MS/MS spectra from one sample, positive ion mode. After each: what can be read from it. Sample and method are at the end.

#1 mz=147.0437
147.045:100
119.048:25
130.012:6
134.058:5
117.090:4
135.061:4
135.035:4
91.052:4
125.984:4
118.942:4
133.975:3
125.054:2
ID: Best ion formula, uncertain: C9H7O2+. RT = 1.5 min

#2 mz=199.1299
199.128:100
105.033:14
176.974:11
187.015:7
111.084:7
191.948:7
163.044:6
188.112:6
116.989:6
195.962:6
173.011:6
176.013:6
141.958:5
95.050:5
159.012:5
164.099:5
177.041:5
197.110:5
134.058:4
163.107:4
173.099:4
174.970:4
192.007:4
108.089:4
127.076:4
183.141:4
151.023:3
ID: Losses from the precursor: 2 H2O to 163.107. Formula: undetermined. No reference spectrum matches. RT = 1.9 min

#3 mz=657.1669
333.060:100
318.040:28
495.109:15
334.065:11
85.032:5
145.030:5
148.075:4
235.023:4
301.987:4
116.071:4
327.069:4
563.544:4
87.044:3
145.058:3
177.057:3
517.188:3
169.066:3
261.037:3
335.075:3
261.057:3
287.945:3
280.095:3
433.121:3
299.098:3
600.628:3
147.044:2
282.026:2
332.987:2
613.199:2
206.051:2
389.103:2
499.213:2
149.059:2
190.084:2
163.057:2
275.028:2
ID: [M+H]+ of C28H32O18; a weak lead is COc1c(OC2OC(CO)C(O)C(O)C2O)cc(O)c2c(=O)c(OC3OC(CO)C(O)C(O)C3O)c(-c3ccc(O)c(O)c3)oc12 or something close to it. Likely class: Flavonoids. Estimated probability 0.50. RT = 2.0 min.
Peak assignments: 333.060 = C16H13O8+ | 495.109 = C22H23O13+

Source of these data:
Species: Citrus sinensis
Acquired on: maXis 4G
Sample: material: leaf; extract: ethanol (100%)
Dataset: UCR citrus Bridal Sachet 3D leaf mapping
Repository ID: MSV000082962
